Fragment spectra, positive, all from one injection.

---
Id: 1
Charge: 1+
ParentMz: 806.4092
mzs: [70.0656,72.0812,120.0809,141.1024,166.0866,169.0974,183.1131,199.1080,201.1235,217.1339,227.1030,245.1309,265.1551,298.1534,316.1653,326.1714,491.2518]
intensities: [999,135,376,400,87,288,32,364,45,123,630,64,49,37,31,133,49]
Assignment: Tentatively CC(N)C(=O)N1CCCC1C(=O)NC(Cc1ccccc1)C(=O)N1CCCC1C(=O)NC(CCC(=O)O)C(=O)NC(C(=O)NC(Cc1ccccc1)C(=O)O)C(C)C or a related isomer (C41H55N7O10, [M+H]+). RT 6.9 min.
Annotated peaks: 70.0656 C4H8N+; 72.0812 C4H10N+; 120.0809 C8H10N+; 141.1024 C7H13N2O+; 166.0866 C9H12NO2+; 169.0974 C8H13N2O2+; 199.1080 C9H15N2O3+; 201.1235 C9H17N2O3+; 217.1339 C13H17N2O+; 227.1030 C10H15N2O4+; 265.1551 C14H21N2O3+; 326.1714 C15H24N3O5+; 491.2518 C24H35N4O7+
Chance of each structure for C41H55N7O10 [M+H]+: CC(N)C(=O)N1CCCC1C(=O)NC(Cc1ccccc1)C(=O)N1CCCC1C(=O)NC(CCC(=O)O)C(=O)NC(C(=O)NC(Cc1ccccc1)C(=O)O)C(C)C: 0.69; not listed: 0.31

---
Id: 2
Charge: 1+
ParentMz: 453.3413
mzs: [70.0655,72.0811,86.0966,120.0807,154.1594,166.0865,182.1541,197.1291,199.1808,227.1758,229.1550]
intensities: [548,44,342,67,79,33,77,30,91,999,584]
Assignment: Possibly a dimer of the ion at 227.1758. Small ions: 154.1594 C10H20N+, 120.0807 C8H10N+, 86.0966 C5H12N+, 70.0655 C4H8N+. Often a marker: 86.0966 (leucine or isoleucine immonium), 70.0655 (proline immonium); isomers are possible. No confident formula. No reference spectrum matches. RT 7.3 min.

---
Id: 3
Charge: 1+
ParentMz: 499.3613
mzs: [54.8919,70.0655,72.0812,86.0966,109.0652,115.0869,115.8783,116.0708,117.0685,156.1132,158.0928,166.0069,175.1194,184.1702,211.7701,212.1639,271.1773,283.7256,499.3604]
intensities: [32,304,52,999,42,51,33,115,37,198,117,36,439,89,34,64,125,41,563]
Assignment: Small ions: 158.0928 C6H12N3O2+, 156.1132 C7H14N3O+, 116.0708 C5H10NO2+, 115.0869 C5H11N2O+, 86.0966 C5H12N+, 72.0812 C4H10N+, 70.0655 C4H8N+. Often a marker: 86.0966 (leucine or isoleucine immonium), 70.0655 (proline immonium); isomers are possible. No confident formula. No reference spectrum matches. RT 7.5 min.

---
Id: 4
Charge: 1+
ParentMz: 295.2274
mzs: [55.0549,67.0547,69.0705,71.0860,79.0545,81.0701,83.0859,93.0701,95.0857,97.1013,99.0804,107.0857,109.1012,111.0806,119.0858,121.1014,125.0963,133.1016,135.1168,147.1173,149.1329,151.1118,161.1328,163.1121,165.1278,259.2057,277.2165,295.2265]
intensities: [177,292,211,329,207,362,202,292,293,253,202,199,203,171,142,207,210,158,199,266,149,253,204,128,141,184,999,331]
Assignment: Likely formula C18H30O3 ([M+H]+, ion C18H31O3+). Likely class: Fatty Acyls. RT 9.1 min.
Annotated peaks: 55.0549 C4H7+; 67.0547 C5H7+; 69.0705 C5H9+; 71.0860 C5H11+; 79.0545 C6H7+; 81.0701 C6H9+; 83.0859 C6H11+; 93.0701 C7H9+; 95.0857 C7H11+; 97.1013 C7H13+; 99.0804 C6H11O+; 107.0857 C8H11+; 109.1012 C8H13+; 111.0806 C7H11O+; 119.0858 C9H11+; 121.1014 C9H13+; 125.0963 C8H13O+; 133.1016 C10H13+; 135.1168 C10H15+; 147.1173 C11H15+; 149.1329 C11H17+; 151.1118 C10H15O+; 161.1328 C12H17+; 163.1121 C11H15O+; 165.1278 C11H17O+; 259.2057 C18H27O+; 277.2165 C18H29O2+; 295.2265 C18H31O3+ (precursor)

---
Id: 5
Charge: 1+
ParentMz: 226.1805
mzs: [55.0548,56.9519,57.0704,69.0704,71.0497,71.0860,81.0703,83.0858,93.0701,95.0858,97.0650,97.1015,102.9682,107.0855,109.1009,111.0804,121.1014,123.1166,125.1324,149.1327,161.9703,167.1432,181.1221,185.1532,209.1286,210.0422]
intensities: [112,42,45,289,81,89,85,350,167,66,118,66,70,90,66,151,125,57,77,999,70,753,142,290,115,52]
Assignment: Best ion formula, uncertain: C13H24NO2+. RT 9.6 min.
Annotated peaks: 55.0548 C4H7+; 57.0704 C4H9+; 69.0704 C5H9+; 71.0497 C4H7O+; 71.0860 C5H11+; 81.0703 C6H9+; 83.0858 C6H11+; 93.0701 C7H9+; 95.0858 C7H11+; 97.0650 C6H9O+; 97.1015 C7H13+; 107.0855 C8H11+; 109.1009 C8H13+; 111.0804 C7H11O+; 121.1014 C9H13+; 123.1166 C9H15+; 125.1324 C9H17+; 149.1327 C11H17+; 167.1432 C11H19O+; 181.1221 C11H17O2+; 185.1532 C11H21O2+

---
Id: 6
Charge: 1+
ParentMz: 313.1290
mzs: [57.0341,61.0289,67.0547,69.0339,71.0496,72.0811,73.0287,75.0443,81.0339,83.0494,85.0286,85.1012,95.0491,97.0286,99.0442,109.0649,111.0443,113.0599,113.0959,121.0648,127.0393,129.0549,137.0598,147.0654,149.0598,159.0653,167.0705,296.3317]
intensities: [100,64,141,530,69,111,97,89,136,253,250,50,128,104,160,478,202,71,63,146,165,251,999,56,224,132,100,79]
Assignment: Best ion formula, uncertain: C15H21O7+. RT 9.9 min.
Annotated peaks: 57.0341 C3H5O+; 61.0289 C2H5O2+; 67.0547 C5H7+; 69.0339 C4H5O+; 71.0496 C4H7O+; 73.0287 C3H5O2+; 75.0443 C3H7O2+; 81.0339 C5H5O+; 83.0494 C5H7O+; 85.0286 C4H5O2+; 85.1012 C6H13+; 95.0491 C6H7O+; 97.0286 C5H5O2+; 99.0442 C5H7O2+; 109.0649 C7H9O+; 111.0443 C6H7O2+; 113.0599 C6H9O2+; 113.0959 C7H13O+; 121.0648 C8H9O+; 127.0393 C6H7O3+; 129.0549 C6H9O3+; 137.0598 C8H9O2+; 147.0654 C6H11O4+; 149.0598 C9H9O2+; 159.0653 C7H11O4+; 167.0705 C9H11O3+
Chance of each structure for C15H20O7 [M+H]+: COc1ccc(C2OCC3OC(OC)C(O)C(O)C3O2)cc1: 0.35; CCOC(=O)c1ccccc1OC1CC(O)C(O)C(CO)O1: 0.05; not listed: 0.60

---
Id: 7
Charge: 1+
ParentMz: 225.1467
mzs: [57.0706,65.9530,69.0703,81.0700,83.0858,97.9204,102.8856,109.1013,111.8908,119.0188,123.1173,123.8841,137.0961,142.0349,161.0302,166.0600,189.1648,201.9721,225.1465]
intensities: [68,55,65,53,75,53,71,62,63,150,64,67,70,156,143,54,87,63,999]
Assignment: Ion formula C11H22NaO3+; adduct and structure open. This ion alone may not settle the call. RT 10.4 min.

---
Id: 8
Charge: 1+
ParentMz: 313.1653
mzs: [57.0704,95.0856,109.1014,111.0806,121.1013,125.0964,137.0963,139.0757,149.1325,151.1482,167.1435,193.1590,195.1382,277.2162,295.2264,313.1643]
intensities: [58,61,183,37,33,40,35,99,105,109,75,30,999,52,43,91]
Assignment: Best ion formula, uncertain: C16H25O6+. RT 10.7 min.
Annotated peaks: 57.0704 C4H9+; 95.0856 C7H11+; 109.1014 C8H13+; 125.0964 C8H13O+; 139.0757 C8H11O2+; 149.1325 C11H17+; 151.1482 C11H19+; 167.1435 C11H19O+; 195.1382 C12H19O2+; 313.1643 C16H25O6+ (precursor)

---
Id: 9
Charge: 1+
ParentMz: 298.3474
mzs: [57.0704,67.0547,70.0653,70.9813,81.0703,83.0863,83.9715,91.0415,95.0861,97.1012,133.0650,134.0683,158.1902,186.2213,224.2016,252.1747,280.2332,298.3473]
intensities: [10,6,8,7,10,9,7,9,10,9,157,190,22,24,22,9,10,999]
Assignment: Best ion formula, uncertain: C20H44N+. RT 10.9 min.

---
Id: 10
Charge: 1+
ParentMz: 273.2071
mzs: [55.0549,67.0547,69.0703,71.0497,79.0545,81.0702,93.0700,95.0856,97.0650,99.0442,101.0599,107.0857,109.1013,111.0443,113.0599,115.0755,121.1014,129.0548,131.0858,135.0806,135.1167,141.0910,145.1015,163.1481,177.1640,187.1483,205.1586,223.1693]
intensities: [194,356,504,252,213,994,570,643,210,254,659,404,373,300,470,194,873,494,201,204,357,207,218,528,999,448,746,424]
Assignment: Candidate ion formulas, none certain: C15H29O4+ 0.62. Top candidate: [M+H]+ of C15H28O4. If C15H29O4+: fragments: 223.1693 C14H23O2+, 205.1586 C14H21O+, 187.1483 C14H19+, 177.1640 C13H21+, 163.1481 C12H19+, 145.1015 C11H13+, 141.0910 C8H13O2+, 135.1167 C10H15+, 135.0806 C9H11O+, 131.0858 C10H11+, 129.0548 C6H9O3+, 121.1014 C9H13+, 115.0755 C6H11O2+, 113.0599 C6H9O2+, 111.0443 C6H7O2+, 109.1013 C8H13+, 107.0857 C8H11+, 101.0599 C5H9O2+, 99.0442 C5H7O2+, 97.0650 C6H9O+, 95.0856 C7H11+, 93.0700 C7H9+, 81.0702 C6H9+, 79.0545 C6H7+, 71.0497 C4H7O+, 69.0703 C5H9+, 67.0547 C5H7+, 55.0549 C4H7+. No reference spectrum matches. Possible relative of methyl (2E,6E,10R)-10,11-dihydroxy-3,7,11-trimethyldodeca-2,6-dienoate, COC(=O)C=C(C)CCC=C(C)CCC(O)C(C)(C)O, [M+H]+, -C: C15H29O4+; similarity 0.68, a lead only. RT 10.9 min.

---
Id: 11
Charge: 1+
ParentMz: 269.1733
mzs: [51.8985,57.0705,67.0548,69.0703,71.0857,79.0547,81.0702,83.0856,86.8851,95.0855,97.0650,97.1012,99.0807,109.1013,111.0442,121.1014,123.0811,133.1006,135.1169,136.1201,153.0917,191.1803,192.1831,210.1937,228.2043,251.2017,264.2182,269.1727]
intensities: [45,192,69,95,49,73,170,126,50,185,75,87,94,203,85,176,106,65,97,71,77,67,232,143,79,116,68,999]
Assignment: Ion formula C13H26NaO4+; adduct and structure open. This ion alone may not settle the call. RT 11.0 min.
Annotated peaks: 57.0705 C4H9+; 67.0548 C5H7+; 69.0703 C5H9+; 71.0857 C5H11+; 79.0547 C6H7+; 81.0702 C6H9+; 83.0856 C6H11+; 95.0855 C7H11+; 97.0650 C6H9O+; 97.1012 C7H13+; 99.0807 C6H11O+; 109.1013 C8H13+; 111.0442 C6H7O2+; 121.1014 C9H13+; 123.0811 C8H11O+; 133.1006 C10H13+; 135.1169 C10H15+; 269.1727 C13H26NaO4+ (precursor)

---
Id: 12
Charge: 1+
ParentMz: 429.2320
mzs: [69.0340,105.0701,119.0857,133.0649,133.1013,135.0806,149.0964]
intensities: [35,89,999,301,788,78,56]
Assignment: Small ions: 149.0964 C10H13O+, 135.0806 C9H11O+, 133.1013 C10H13+, 119.0857 C9H11+, 105.0701 C8H9+. Candidate ion formulas, none certain: C22H37O6S+ 0.35. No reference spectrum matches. RT 11.5 min.

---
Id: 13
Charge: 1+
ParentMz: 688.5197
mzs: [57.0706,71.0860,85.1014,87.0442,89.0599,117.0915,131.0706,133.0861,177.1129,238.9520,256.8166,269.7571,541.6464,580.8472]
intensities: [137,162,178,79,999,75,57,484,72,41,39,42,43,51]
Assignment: Tentatively CCCCCCCCCCCCOCCOCCOCCOCCOCCOCCOCCOCCOCCOCCOCCO or a related isomer (C34H70O12, [M+NH4]+). Likely class: Organooxygen compounds. RT 11.7 min.
Annotated peaks: 57.0706 C4H9+; 71.0860 C5H11+; 85.1014 C6H13+; 87.0442 C4H7O2+; 89.0599 C4H9O2+; 117.0915 C6H13O2+; 131.0706 C6H11O3+; 133.0861 C6H13O3+; 177.1129 C8H17O4+
Chance of each structure for C34H70O12 [M+NH4]+: CCCCCCCCCCCCOCCOCCOCCOCCOCCOCCOCCOCCOCCOCCOCCO: 0.56; not listed: 0.44

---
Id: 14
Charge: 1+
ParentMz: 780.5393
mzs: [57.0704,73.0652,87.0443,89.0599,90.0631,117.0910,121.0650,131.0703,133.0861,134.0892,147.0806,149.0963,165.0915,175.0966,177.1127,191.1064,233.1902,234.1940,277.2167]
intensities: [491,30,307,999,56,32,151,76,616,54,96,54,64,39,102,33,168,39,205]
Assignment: Small ions: 165.0915 C10H13O2+, 149.0963 C10H13O+, 133.0861 C6H13O3+, 131.0703 C6H11O3+, 121.0650 C8H9O+, 89.0599 C4H9O2+, 87.0443 C4H7O2+, 57.0704 C4H9+. Often a marker: 133.0861 (polyethylene glycol unit), 89.0599 (polyethylene glycol unit); isomers are possible. No confident formula. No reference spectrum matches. RT 11.8 min.

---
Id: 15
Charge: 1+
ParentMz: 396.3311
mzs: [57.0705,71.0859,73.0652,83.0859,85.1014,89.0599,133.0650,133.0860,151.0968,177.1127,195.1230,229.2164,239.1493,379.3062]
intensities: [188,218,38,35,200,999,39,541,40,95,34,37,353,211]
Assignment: Tentatively 2-[2-[2-[2-(2-decoxyethoxy)ethoxy]ethoxy]ethoxy]ethanol, CCCCCCCCCCOCCOCCOCCOCCOCCO or a related isomer (C20H42O6, [M+NH4]+). Likely class: Organooxygen compounds. RT 11.8 min.
Annotated peaks: 57.0705 C4H9+; 71.0859 C5H11+; 85.1014 C6H13+; 89.0599 C4H9O2+; 133.0860 C6H13O3+; 177.1127 C8H17O4+; 239.1493 C10H23O6+; 379.3062 C20H43O6+
Chance of each structure for C20H42O6 [M+NH4]+: 2-[2-[2-[2-(2-decoxyethoxy)ethoxy]ethoxy]ethoxy]ethanol, CCCCCCCCCCOCCOCCOCCOCCOCCO: 0.52; CCCCC(C)CCCCOCCOCCOCCOCCOCCO: 0.06; CCCCCCC(C)CCOCCOCCOCCOCCOCCO: 0.05; CC(C)CCCCCCCOCCOCCOCCOCCOCCO: 0.04; CCCCCC(C)CCCOCCOCCOCCOCCOCCO: 0.04; not listed: 0.29

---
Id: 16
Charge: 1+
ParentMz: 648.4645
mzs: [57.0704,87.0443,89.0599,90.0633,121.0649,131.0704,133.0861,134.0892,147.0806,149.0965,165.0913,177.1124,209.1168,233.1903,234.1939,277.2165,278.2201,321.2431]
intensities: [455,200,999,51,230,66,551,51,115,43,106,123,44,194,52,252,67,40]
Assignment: Small ions: 165.0913 C10H13O2+, 133.0861 C6H13O3+, 131.0704 C6H11O3+, 121.0649 C8H9O+, 89.0599 C4H9O2+, 87.0443 C4H7O2+, 57.0704 C4H9+. Often a marker: 133.0861 (polyethylene glycol unit), 89.0599 (polyethylene glycol unit); isomers are possible. No confident formula. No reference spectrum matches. RT 11.8 min.

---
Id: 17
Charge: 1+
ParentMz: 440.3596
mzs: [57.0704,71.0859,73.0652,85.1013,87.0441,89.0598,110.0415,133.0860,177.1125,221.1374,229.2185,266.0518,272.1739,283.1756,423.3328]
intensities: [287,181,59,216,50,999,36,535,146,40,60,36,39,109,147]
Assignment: Tentatively CCCCCCCCCCOCCOCCOCCOCCOCCOCCO or a related isomer (C22H46O7, [M+NH4]+). Likely class: Organooxygen compounds. RT 11.8 min.
Annotated peaks: 57.0704 C4H9+; 71.0859 C5H11+; 73.0652 C4H9O+; 85.1013 C6H13+; 87.0441 C4H7O2+; 89.0598 C4H9O2+; 133.0860 C6H13O3+; 177.1125 C8H17O4+; 283.1756 C12H27O7+; 423.3328 C22H47O7+
Chance of each structure for C22H46O7 [M+NH4]+: CCCCCCCCCCOCCOCCOCCOCCOCCOCCO: 0.64; CC(C)CCCCCCCOCCOCCOCCOCCOCCOCCO: 0.06; not listed: 0.30

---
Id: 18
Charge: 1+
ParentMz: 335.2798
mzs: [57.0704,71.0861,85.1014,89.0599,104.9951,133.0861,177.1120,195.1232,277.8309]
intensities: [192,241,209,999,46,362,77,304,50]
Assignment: Tentatively 2-[2-[2-(2-decoxyethoxy)ethoxy]ethoxy]ethanol, CCCCCCCCCCOCCOCCOCCOCCO or a related isomer (C18H38O5, [M+H]+). Likely class: Organooxygen compounds. RT 11.9 min.
Annotated peaks: 57.0704 C4H9+; 71.0861 C5H11+; 85.1014 C6H13+; 195.1232 C8H19O5+
Chance of each structure for C18H38O5 [M+H]+: 2-[2-[2-(2-decoxyethoxy)ethoxy]ethoxy]ethanol, CCCCCCCCCCOCCOCCOCCOCCO: 0.69; not listed: 0.31

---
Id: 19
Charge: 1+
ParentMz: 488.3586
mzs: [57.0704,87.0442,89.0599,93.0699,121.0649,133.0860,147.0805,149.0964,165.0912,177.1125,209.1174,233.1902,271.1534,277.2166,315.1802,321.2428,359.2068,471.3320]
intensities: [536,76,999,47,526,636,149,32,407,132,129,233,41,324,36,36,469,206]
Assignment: Likely CC(C)(C)CC(C)(C)c1ccc(OCCOCCOCCOCCOCCOCCO)cc1 (C26H46O7, [M+NH4]+). Likely class: Benzene and substituted derivatives. RT 11.9 min.
Annotated peaks: 57.0704 C4H9+ from *C(C)(C)C; 87.0442 C4H7O2+; 93.0699 C7H9+; 121.0649 C8H9O+; 147.0805 C10H11O+; 165.0912 C10H13O2+; 209.1174 C12H17O3+; 233.1902 C16H25O+ from *CCOc1ccc(C(C)(C)CC(C)(C)C)cc1; 271.1534 C14H23O5+; 359.2068 C18H31O7+ from *c1ccc(OCCOCCOCCOCCOCCOCCO)cc1; 471.3320 C26H47O7+
Chance of each structure for C26H46O7 [M+NH4]+: CC(C)(C)CC(C)(C)c1ccc(OCCOCCOCCOCCOCCOCCO)cc1: 0.78; not listed: 0.22

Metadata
Source given for the study: 818|Bacteroides thetaiotaomicron
Mass spectrometer: Q Exactive
Preparation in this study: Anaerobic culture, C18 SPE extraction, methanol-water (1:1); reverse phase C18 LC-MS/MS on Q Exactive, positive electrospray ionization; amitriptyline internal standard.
Sample: method: C18 reverse phase, positive mode, Q Exactive; extract: C18 SPE, methanol-water (1:1); treatment: Cheese extract; time: 0 h; medium: PSB
Data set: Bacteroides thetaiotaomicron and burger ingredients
